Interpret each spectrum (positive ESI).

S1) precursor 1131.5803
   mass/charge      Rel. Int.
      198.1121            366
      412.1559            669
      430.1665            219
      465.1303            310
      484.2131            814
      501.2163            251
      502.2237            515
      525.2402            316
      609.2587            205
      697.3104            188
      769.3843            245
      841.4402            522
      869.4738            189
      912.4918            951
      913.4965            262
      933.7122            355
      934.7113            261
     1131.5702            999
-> Unassigned. tR 10.0 min.

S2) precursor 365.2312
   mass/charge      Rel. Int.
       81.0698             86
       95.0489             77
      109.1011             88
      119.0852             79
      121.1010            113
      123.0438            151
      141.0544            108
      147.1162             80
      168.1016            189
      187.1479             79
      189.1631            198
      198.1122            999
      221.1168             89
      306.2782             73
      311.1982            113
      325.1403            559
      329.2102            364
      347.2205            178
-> C21H33O5+; most likely C21H32O5 as [M+H]+. No structure assigned. Much of the strong signal is not assigned to this ion. tR 10.0 min.

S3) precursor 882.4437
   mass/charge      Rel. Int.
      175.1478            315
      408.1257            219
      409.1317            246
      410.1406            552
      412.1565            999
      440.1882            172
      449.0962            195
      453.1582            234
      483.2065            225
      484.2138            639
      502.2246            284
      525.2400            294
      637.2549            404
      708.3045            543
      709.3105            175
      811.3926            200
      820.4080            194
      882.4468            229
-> Unassigned. tR 9.8 min.

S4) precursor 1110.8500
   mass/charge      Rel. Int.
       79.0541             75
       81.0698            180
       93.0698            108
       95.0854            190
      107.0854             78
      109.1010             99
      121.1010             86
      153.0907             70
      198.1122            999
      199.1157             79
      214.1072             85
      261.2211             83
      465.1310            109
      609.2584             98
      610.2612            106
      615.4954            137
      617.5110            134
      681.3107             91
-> Low-mass fragments fit 121.1010 C9H13+, 109.1010 C8H13+, 107.0854 C8H11+, 95.0854 C7H11+, 93.0698 C7H9+, 81.0698 C6H9+, 79.0541 C6H7+. tR 9.5 min.

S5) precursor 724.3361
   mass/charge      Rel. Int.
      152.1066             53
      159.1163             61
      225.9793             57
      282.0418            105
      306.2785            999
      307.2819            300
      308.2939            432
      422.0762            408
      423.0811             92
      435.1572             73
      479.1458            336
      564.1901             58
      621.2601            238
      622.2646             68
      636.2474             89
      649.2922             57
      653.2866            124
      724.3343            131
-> Low-mass fragments fit 159.1163 C12H15+, 152.1066 C9H14NO+. tR 9.0 min.

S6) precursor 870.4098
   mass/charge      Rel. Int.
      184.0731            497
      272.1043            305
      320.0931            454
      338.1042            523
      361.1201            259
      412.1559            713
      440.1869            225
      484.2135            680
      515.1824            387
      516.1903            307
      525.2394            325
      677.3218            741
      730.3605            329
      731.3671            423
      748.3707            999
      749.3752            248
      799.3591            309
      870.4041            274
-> Unassigned. tR 9.1 min.

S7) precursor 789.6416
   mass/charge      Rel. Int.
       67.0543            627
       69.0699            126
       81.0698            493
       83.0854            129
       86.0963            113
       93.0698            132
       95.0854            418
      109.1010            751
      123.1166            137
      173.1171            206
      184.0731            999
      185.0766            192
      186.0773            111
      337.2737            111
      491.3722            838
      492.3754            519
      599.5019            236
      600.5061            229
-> Low-mass fragments fit 173.1171 C9H17O3+, 123.1166 C9H15+, 109.1010 C8H13+, 95.0854 C7H11+, 93.0698 C7H9+, 86.0963 C5H12N+, 83.0854 C6H11+, 81.0698 C6H9+, 69.0699 C5H9+, 67.0543 C5H7+. tR 9.5 min.

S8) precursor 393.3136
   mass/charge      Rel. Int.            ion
       57.0700            109        C4H9+
       69.0698            374        C5H9+
       83.0854            130       C6H11+
       95.0854             73       C7H11+
      143.0852            172      C11H11+
      149.0231             66
      155.0851             98      C12H11+
      157.1008             91      C12H13+
      170.1174            108
      173.0957             72     C12H13O+
      182.1172            999
      213.1633            302 C16H21+ loss of C12H20O
      225.1633            198 C17H21+ loss of C11H20O
      249.1631             74 C19H21+ loss of C9H20O
      267.1731             73 C19H23O+ loss of C9H18
      268.1814             83
      269.1886             66 C19H25O+ loss of C9H16
      393.3141            836 C28H41O+ (precursor)
-> Composition C28H41O+; not identified further. A better scan would help confirm this. Confidence 0.94. tR 9.6 min.

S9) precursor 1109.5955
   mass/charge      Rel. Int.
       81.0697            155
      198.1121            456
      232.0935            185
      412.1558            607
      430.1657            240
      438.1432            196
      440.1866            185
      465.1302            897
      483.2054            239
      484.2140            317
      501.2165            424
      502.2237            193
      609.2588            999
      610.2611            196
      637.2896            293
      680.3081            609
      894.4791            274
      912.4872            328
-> Low-mass fragments fit 81.0697 C6H9+. tR 8.9 min.

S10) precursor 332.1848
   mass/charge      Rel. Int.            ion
       81.0697             96        C6H9+
       95.0489             83       C6H7O+
       95.0853             72       C7H11+
      102.0547             94     C4H8NO2+
      107.0853            105       C8H11+
      109.1010            135       C8H13+
      133.1009             70 C10H13+ loss of C9H13NO4
      135.1166             89 C10H15+ loss of C9H11NO4
      147.1165             89 C11H15+ loss of C8H11NO4
      152.0339            191 C7H6NO3+ loss of C12H20O
      163.1477            382 C12H19+ loss of C7H7NO4
      170.0445            128 C7H8NO4+ loss of C12H18
      188.0550            383
      189.1270             72 C13H17O+ loss of C6H9NO3
      304.1897            279 C18H26NO3+ loss of CO
      313.2150             75
      314.1743            100 C19H24NO3+ loss of H2O
      332.1848            999 C19H26NO4+ (precursor)
-> Composition C19H26NO4+; not identified further. Confidence 1.00. tR 8.8 min.

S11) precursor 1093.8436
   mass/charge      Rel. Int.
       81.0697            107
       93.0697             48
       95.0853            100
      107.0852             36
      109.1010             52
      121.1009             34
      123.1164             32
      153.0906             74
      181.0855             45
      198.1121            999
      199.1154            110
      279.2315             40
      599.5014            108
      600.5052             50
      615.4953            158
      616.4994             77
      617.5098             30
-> Low-mass fragments fit 109.1010 C8H13+, 95.0853 C7H11+, 81.0697 C6H9+. tR 10.1 min.

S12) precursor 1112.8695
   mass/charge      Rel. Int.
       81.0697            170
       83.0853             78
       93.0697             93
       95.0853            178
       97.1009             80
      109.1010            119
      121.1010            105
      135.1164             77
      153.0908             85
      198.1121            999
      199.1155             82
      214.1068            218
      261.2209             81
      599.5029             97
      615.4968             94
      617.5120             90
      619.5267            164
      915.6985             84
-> Low-mass fragments fit 153.0908 C9H13O2+, 135.1164 C10H15+, 121.1010 C9H13+, 109.1010 C8H13+, 97.1009 C7H13+, 95.0853 C7H11+, 93.0697 C7H9+, 83.0853 C6H11+, 81.0697 C6H9+. tR 10.7 min.

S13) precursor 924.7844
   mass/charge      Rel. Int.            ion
       67.0542            451        C5H7+
       69.0699            227        C5H9+
       71.0855            347       C5H11+
       81.0697            497        C6H9+
       83.0853            379       C6H11+
       93.0696            218        C7H9+
       95.0853            536       C7H11+
       97.1010            253       C7H13+
      107.0854            214       C8H11+
      109.1009            596       C8H13+
      135.1165            245      C10H15+
      277.2154            408    C18H29O2+
      467.3713            401    C28H51O5+
      493.3872            999    C30H53O5+
      533.4190            366
      577.5168            931    C37H69O4+
      578.5206            249
      615.4955            362
-> Ion formula probably C55H106NO9+. Another ion of the same compound would help confirm this. Confidence 0.60. tR 10.6 min.

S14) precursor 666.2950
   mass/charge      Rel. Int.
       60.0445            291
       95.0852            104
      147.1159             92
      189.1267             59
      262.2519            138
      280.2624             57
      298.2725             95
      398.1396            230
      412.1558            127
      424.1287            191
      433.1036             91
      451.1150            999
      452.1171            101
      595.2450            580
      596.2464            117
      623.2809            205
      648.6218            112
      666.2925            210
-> Low-mass fragments fit 95.0852 C7H11+, 60.0445 C2H6NO+. tR 10.4 min.

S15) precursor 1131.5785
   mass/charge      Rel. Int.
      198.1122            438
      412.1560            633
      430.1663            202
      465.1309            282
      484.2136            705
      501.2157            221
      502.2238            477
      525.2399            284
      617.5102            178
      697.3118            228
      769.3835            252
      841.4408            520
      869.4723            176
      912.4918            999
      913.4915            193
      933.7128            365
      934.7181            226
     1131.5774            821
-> No confident match or formula. tR 9.5 min.

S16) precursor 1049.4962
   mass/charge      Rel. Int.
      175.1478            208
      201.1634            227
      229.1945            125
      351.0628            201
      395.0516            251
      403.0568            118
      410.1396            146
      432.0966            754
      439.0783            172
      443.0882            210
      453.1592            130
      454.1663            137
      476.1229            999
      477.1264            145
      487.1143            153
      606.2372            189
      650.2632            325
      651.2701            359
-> No confident match or formula. tR 9.3 min.

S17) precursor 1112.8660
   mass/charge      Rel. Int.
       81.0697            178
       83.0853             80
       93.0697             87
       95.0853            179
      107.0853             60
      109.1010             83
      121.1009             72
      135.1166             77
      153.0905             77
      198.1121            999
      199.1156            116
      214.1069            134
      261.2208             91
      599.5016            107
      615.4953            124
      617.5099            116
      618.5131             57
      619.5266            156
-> Low-mass fragments fit 135.1166 C10H15+, 121.1009 C9H13+, 109.1010 C8H13+, 107.0853 C8H11+, 95.0853 C7H11+, 93.0697 C7H9+, 83.0853 C6H11+, 81.0697 C6H9+. tR 10.0 min.

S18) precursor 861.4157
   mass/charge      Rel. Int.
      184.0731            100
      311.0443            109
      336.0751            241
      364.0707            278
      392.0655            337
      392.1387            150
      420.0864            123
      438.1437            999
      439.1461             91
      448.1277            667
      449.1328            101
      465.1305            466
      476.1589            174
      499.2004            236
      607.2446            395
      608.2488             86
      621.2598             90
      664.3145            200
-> No confident match or formula. tR 8.9 min.

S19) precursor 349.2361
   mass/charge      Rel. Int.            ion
       81.0698            550        C6H9+
       85.0645            171       C5H9O+
       95.0490            320       C6H7O+
       95.0854            347       C7H11+
      107.0853            212       C8H11+
      109.1010            539       C8H13+
      121.1013            213       C9H13+
      123.0437            382      C7H7O2+
      141.0544            352      C7H9O3+
      185.0957            165 C13H13O+ loss of C8H20O3
      203.1064            233 C13H15O2+ loss of C8H18O2
      209.1895            232 C14H25O+ loss of C7H8O3
      221.1169            381 C13H17O3+ loss of C8H16O
      303.1585            582
      304.1620            185
      313.2158            297 C21H29O2+ loss of 2 H2O
      331.2263            360 C21H31O3+ loss of H2O
      349.2354            999 C21H33O4+ (precursor)
-> C21H33O4+; most likely C21H32O4 as [M+H]+. No structure assigned. Confidence 0.79. tR 9.3 min.

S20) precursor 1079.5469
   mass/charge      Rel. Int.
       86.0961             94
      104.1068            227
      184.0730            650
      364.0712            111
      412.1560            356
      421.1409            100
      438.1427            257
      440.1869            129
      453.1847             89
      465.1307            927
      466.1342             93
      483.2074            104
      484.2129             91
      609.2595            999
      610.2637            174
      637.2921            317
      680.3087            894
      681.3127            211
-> Low-mass fragments fit 104.1068 C5H14NO+, 86.0961 C5H12N+. Commonly read as 104.1068 (choline), though other structures fit. tR 9.0 min.

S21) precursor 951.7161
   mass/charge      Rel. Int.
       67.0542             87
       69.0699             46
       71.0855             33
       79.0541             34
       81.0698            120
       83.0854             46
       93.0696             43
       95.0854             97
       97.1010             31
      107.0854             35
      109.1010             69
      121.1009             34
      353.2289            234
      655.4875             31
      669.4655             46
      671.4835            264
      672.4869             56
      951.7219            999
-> Low-mass fragments fit 121.1009 C9H13+, 109.1010 C8H13+, 107.0854 C8H11+, 97.1010 C7H13+, 95.0854 C7H11+, 93.0696 C7H9+, 83.0854 C6H11+, 81.0698 C6H9+, 79.0541 C6H7+, 71.0855 C5H11+, 69.0699 C5H9+, 67.0542 C5H7+. tR 9.4 min.

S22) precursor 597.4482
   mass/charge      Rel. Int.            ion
       55.0544             23        C4H7+
       67.0542             50        C5H7+
       69.0698             21        C5H9+
       79.0539             19        C6H7+
       81.0698             76        C6H9+
       83.0855             16
       93.0696             38        C7H9+
       95.0852             43       C7H11+
      109.1009             18       C8H13+
      121.1012             20       C9H13+
      135.1163             22      C10H15+
      226.9667             16
      306.2786            409
      319.2238            404  C18H32NaO3+
      319.2612             17  C19H36NaO2+
      320.2253             42
      579.4361             66 C36H60NaO4+ loss of H2O
      597.4467            999 C36H62NaO5+ (precursor)
-> Ion formula probably C36H62NaO5+. Confidence 0.61. tR 9.3 min.
Chance of each structure for C36H62O5 [M+Na]+: CCC=CCC=CCC(O)CCCCCCCCC(=O)OC(CC=CCC=CCC)CCCCCCCCC(=O)O (18%); CCCCCC1OC1CC=CCCCCCCCC(=O)OC(=O)CCCCCCCC=CCC1OC1CCCCC (in silico) (4%); other (78%)

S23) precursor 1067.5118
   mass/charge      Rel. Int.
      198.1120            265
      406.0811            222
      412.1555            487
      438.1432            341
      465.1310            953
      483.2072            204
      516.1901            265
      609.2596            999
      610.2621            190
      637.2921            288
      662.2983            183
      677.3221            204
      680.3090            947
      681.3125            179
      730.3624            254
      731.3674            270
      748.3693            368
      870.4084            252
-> Not annotated. tR 9.0 min.

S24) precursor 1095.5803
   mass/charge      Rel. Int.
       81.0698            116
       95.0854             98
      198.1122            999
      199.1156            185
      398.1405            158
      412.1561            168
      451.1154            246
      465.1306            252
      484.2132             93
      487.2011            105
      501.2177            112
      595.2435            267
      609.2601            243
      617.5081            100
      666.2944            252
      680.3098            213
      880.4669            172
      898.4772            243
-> Low-mass fragments fit 95.0854 C7H11+, 81.0698 C6H9+. tR 10.4 min.

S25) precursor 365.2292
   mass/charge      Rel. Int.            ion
       81.0696            102        C6H9+
       95.0490            121       C6H7O+
      109.1012            146       C8H13+
      119.0853            148       C9H11+
      121.1011            193       C9H13+
      123.0439            210      C7H7O2+
      141.0545            148      C7H9O3+
      145.1007            122      C11H13+
      147.1171            107      C11H15+
      168.1014            220
      187.1481            111 C14H19+ loss of C7H14O5
      189.1635            311 C14H21+ loss of C7H12O5
      198.1122            999
      221.1158            101 C13H17O3+ loss of C8H16O2
      311.1992             92 C21H27O2+ loss of 3 H2O
      325.1403            320
      329.2102            453 C21H29O3+ loss of 2 H2O
      347.2204            205 C21H31O4+ loss of H2O
-> C21H33O5+; most likely C21H32O5 as [M+H]+. No structure assigned. Confidence 0.96. tR 8.9 min.

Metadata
MS platform: Q Exactive
Run type: pooled QC
Method: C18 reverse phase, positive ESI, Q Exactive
Study: Chemical and Genetic Fungal Diversity
Tags: LCMS, ALTERNARIA
